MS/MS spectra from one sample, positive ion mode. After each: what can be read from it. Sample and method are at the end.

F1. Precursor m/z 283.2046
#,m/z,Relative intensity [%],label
1,283.205,100,C20H27O+ (precursor)
2,265.196,36,
3,241.884,5,
4,239.179,16,C18H23+ loss of C2H4O
5,236.878,7,
6,231.900,21,
7,213.129,5,
8,209.132,5,C16H17+ loss of C4H10O
9,208.883,17,
10,199.146,5,
11,199.112,7,C14H15O+ loss of C6H12
12,195.116,20,C15H15+ loss of C5H12O
13,185.134,3,
14,185.096,6,C13H13O+ loss of C7H14
15,183.117,4,C14H15+ loss of C6H12O
16,181.101,16,C14H13+ loss of C6H14O
17,171.116,18,C13H15+ loss of C7H12O
18,169.101,25,C13H13+ loss of C7H14O
19,167.086,6,C13H11+ loss of C7H16O
20,159.081,4,C11H11O+ loss of C9H16
21,157.101,5,C12H13+ loss of C8H14O
22,155.085,20,C12H11+ loss of C8H16O
23,149.837,3,
24,145.829,3,
25,143.086,6,C11H11+ loss of C9H16O
26,131.085,5,C10H11+ loss of C10H16O
27,129.069,15,C10H9+ loss of C10H18O
28,99.080,5,C6H11O+ loss of C14H16
29,95.085,4,C7H11+ loss of C13H16O
30,81.070,3,C6H9+
31,71.086,6,C5H11+
32,69.070,5,C5H9+
33,67.054,4,C5H7+
34,57.070,6,C4H9+
Result: Composition C20H27O+; not identified further. tR 403 s.

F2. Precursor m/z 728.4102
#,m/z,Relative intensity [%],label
1,545.338,8,
2,184.073,100,
3,146.981,12,C2H5NaO4P+
4,125.000,4,
5,86.096,28,C5H12N+
Result: Tentative composition C35H64NNaO11P+. This ion alone may not settle the call. tR 380 s.

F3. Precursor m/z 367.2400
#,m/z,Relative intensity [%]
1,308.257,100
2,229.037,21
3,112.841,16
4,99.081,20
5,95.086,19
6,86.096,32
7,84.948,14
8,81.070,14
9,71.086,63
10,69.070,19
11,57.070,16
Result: Tentative formulas, best first: C20H35N2O2S+ (78% of fragment height). If right, neutral C20H34N2O2S, [M+H]+. If C20H35N2O2S+: assigned ions: 308.257 C19H34NO2+, 99.081 C6H11O+, 95.086 C7H11+, 86.096 C5H12N+, 81.070 C6H9+, 71.086 C5H11+, 69.070 C5H9+, 57.070 C4H9+. tR 382 s.

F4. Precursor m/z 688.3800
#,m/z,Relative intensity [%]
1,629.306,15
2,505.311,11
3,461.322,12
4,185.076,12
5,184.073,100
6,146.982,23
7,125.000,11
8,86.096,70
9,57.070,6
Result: Neutral losses: C3H9N to 629.306. Fragments with one fitting formula: 86.096 C5H12N+, 57.070 C4H9+. tR 387 s.

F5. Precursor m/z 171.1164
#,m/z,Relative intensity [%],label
1,171.116,100,C13H15+ (precursor)
2,156.093,24,C12H12+•
3,148.977,11,
4,143.085,12,C11H11+ loss of C2H4
5,139.075,11,
6,130.966,7,
7,129.070,16,C10H9+ loss of C3H6
8,125.096,2,
9,121.064,7,
10,117.069,2,C9H9+ loss of C4H6
11,116.972,5,
12,111.080,22,
13,107.085,2,C8H11+ loss of C5H4
14,97.101,15,
15,97.065,15,
16,95.085,2,C7H11+ loss of C6H4
17,95.049,9,
18,93.070,30,C7H9+ loss of C6H6
19,91.054,7,C7H7+ loss of C6H8
20,89.071,34,
21,88.952,2,
22,83.086,44,C6H11+ loss of C7H4
23,81.070,5,C6H9+ loss of C7H6
24,79.054,11,C6H7+ loss of C7H8
25,72.045,21,
26,69.070,11,C5H9+ loss of C8H6
27,69.034,2,
28,67.054,10,C5H7+ loss of C8H8
29,57.034,5,
30,55.055,28,C4H7+ loss of C9H8
Result: Tentative composition C13H15+. This scan alone may not settle the call. tR 395 s.

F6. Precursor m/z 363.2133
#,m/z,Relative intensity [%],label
1,363.213,100,C19H32NaO5+ (precursor)
2,237.109,47,C11H18NaO4+ loss of C8H14O
3,235.130,17,C12H20NaO3+ loss of C7H12O2
4,95.085,3,C7H11+
5,67.054,3,C5H7+
Result: Ion C19H32NaO5+, likely [M+Na]+ of C19H32O5; structure open. tR 361 s.

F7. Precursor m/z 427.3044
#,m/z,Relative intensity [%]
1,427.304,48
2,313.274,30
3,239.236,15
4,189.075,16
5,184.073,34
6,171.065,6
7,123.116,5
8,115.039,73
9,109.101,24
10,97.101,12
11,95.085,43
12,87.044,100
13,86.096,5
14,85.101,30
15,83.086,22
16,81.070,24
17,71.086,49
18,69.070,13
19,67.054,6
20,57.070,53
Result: Tentative formulas, best first: C24H43O6+ (98% of fragment height). If right, neutral C24H42O6, [M+H]+. If C24H43O6+: assigned ions: 313.274 C19H37O3+, 239.236 C16H31O+, 189.075 C8H13O5+, 171.065 C8H11O4+, 123.116 C9H15+, 115.039 C5H7O3+, 109.101 C8H13+, 97.101 C7H13+, 95.085 C7H11+, 87.044 C4H7O2+, 85.101 C6H13+, 83.086 C6H11+, 81.070 C6H9+, 71.086 C5H11+, 69.070 C5H9+, 67.054 C5H7+, 57.070 C4H9+. tR 379 s.

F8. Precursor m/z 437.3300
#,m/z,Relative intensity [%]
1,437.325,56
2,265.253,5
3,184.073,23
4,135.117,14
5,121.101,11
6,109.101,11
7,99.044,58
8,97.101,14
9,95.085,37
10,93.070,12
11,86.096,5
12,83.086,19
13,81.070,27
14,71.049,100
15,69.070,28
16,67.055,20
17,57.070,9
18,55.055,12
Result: Fragments with one fitting formula: 135.117 C10H15+, 121.101 C9H13+, 109.101 C8H13+, 99.044 C5H7O2+, 97.101 C7H13+, 95.085 C7H11+, 93.070 C7H9+, 83.086 C6H11+, 81.070 C6H9+, 71.049 C4H7O+, 69.070 C5H9+, 67.055 C5H7+, 57.070 C4H9+, 55.055 C4H7+. tR 396 s.

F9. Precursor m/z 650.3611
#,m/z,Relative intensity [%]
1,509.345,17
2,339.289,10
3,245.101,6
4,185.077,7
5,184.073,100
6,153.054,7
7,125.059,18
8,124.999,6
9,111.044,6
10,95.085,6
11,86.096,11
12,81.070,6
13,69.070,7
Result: Fragments with one fitting formula: 153.054 C8H9O3+, 125.059 C7H9O2+, 111.044 C6H7O2+, 95.085 C7H11+, 86.096 C5H12N+, 81.070 C6H9+, 69.070 C5H9+. tR 394 s.

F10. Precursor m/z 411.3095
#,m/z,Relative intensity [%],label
1,411.309,55,C24H43O5+ (precursor)
2,367.285,8,C22H39O4+ loss of C2H4O
3,239.236,6,C16H31O+ loss of C8H12O4
4,184.073,6,
5,123.116,8,C9H15+
6,109.101,16,C8H13+
7,99.044,56,C5H7O2+
8,97.101,8,C7H13+
9,95.085,27,C7H11+
10,85.101,19,C6H13+
11,83.086,11,C6H11+
12,81.070,18,C6H9+
13,71.086,29,C5H11+
14,71.049,100,C4H7O+
15,69.070,10,C5H9+
16,67.055,7,C5H7+
17,57.070,32,C4H9+
Result: Tentative composition C24H43O5+. tR 387 s.

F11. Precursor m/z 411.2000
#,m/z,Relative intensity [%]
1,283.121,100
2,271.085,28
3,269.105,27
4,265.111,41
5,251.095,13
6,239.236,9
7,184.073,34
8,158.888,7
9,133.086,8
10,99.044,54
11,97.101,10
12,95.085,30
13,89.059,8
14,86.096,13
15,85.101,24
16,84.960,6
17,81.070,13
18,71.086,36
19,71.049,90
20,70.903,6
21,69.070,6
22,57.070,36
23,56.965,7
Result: Fragments with one fitting formula: 133.086 C6H13O3+, 99.044 C5H7O2+, 97.101 C7H13+, 95.085 C7H11+, 89.059 C4H9O2+, 86.096 C5H12N+, 85.101 C6H13+, 81.070 C6H9+, 71.086 C5H11+, 71.049 C4H7O+, 57.070 C4H9+. tR 396 s.

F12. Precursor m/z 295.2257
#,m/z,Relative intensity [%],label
1,295.226,9,C18H31O3+ (precursor)
2,277.215,100,C18H29O2+ loss of H2O
3,259.205,10,C18H27O+ loss of 2 H2O
4,249.221,9,C17H29O+ loss of CH2O2
5,241.195,14,C18H25+ loss of 3 H2O
6,231.209,11,C17H27+ loss of CH2O2 + H2O
7,171.116,9,
8,163.148,10,C12H19+ loss of C6H12O3
9,161.132,27,C12H17+ loss of C6H14O3
10,151.112,46,C10H15O+ loss of C8H16O2
11,149.132,17,C11H17+ loss of C7H14O3
12,147.116,23,C11H15+ loss of C7H16O3
13,135.117,17,C10H15+ loss of C8H16O3
14,133.101,27,C10H13+ loss of C8H18O3
15,125.096,17,C8H13O+ loss of C10H18O2
16,121.101,17,C9H13+ loss of C9H18O3
17,119.085,14,C9H11+ loss of C9H20O3
18,109.101,18,C8H13+ loss of C10H18O3
19,109.065,9,C7H9O+ loss of C11H22O2
20,107.085,31,C8H11+ loss of C10H20O3
21,105.070,22,C8H9+ loss of C10H22O3
22,97.101,12,C7H13+ loss of C11H18O3
23,95.085,22,C7H11+
24,95.049,35,C6H7O+
25,93.070,45,C7H9+
26,91.054,15,C7H7+
27,83.086,16,C6H11+
28,83.049,11,C5H7O+
29,81.070,38,C6H9+
30,81.034,21,C5H5O+
31,79.054,27,C6H7+
32,71.086,9,C5H11+
33,69.070,33,C5H9+
34,67.054,32,C5H7+
35,57.070,10,C4H9+
36,55.055,11,C4H7+
Result: Ion C18H31O3+, likely [M+H]+ of C18H30O3; structure open. Class: Fatty Acyls. tR 400 s.

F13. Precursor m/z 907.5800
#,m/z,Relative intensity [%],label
1,454.293,21,
2,436.281,16,C21H43NO6P+
3,313.273,75,C19H37O3+
4,282.279,6,C18H36NO+
5,184.073,100,C5H15NO4P+
6,124.999,6,C2H6O4P+
7,104.107,11,C5H14NO+
8,86.096,37,C5H12N+
9,70.065,7,C4H8N+
10,62.060,20,C2H8NO+
Result: Tentatively the lipid PE O-16:0 (C21H44NO7P, [2M+H]+). This ion alone may not settle the call. tR 372 s.

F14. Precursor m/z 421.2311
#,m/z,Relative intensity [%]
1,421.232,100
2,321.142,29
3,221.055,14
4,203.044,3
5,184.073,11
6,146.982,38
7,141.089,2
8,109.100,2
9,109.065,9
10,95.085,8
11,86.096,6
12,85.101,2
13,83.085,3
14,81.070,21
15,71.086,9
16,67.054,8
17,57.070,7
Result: Fragments with one fitting formula: 109.065 C7H9O+, 95.085 C7H11+, 86.096 C5H12N+, 83.085 C6H11+, 81.070 C6H9+, 71.086 C5H11+, 67.054 C5H7+, 57.070 C4H9+. tR 394 s.

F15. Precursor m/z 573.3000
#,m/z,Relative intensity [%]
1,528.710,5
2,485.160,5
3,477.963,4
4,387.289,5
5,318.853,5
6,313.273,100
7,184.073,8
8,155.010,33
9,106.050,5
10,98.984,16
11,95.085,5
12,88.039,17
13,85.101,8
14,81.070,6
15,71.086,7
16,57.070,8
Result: Fragments with one fitting formula: 106.050 C3H8NO3+, 95.085 C7H11+, 88.039 C3H6NO2+, 85.101 C6H13+, 81.070 C6H9+, 71.086 C5H11+, 57.070 C4H9+. tR 369 s.

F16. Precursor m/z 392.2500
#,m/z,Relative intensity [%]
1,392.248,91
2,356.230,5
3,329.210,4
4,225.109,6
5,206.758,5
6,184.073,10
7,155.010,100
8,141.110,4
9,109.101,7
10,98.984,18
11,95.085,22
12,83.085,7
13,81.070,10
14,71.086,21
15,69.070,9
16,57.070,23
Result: Fragments with one fitting formula: 109.101 C8H13+, 95.085 C7H11+, 83.085 C6H11+, 81.070 C6H9+, 71.086 C5H11+, 69.070 C5H9+, 57.070 C4H9+. tR 371 s.

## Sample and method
Sample origin: Mus musculus
Instrument: Q Exactive
Preparation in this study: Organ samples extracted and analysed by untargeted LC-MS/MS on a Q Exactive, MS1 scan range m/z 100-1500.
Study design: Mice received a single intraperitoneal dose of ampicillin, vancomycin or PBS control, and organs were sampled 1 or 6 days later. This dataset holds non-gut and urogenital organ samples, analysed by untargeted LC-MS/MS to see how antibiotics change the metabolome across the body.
This injection: sex: female; material: liver
Data set: ABX 3D Mouse Plates 22-28
